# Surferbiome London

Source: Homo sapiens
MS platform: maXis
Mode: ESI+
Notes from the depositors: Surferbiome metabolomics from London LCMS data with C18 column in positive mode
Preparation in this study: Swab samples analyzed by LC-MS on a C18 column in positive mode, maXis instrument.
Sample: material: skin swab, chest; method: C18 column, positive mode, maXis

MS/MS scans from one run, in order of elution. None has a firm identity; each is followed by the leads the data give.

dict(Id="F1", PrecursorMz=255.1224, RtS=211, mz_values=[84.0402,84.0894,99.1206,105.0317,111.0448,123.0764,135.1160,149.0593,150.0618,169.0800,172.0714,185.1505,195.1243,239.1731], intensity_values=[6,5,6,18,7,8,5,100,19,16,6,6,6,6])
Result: C13H19O5+; most likely C13H18O5 as [M+H]+. No structure assigned. Estimated probability 0.71.
Annotated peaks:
m/z 149.0593 C9H9O2+ (C4H10O3 lost)
m/z 135.1160 C10H15+ (C3H4O5 lost)
Chance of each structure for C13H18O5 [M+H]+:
2-[2-(2-hydroxyethoxy)ethoxy]ethyl benzoate, O=C(OCCOCCOCCO)c1ccccc1 0.29
Monascusone A, CC(O)CC1=CC2=C(CO1)C(=O)C(C)(O)C(O)C2 0.05
other 0.66

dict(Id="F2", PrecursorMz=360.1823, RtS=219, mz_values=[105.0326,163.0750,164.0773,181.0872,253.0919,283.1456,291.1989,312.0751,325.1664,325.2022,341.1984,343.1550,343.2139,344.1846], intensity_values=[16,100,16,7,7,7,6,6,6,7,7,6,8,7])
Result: Composition C20H26NO5+; not identified further. A better scan would help confirm this. Estimated probability 0.95.
Annotated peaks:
m/z 163.0750 C10H11O2+ (C10H15NO3 lost)
m/z 105.0326 C7H5O+

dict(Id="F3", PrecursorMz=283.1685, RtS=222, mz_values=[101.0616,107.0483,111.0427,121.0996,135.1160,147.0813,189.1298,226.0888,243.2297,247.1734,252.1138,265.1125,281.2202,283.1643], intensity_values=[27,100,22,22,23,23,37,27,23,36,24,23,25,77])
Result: By mass alone: 135.1160 C10H15+. Formula: undetermined. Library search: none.
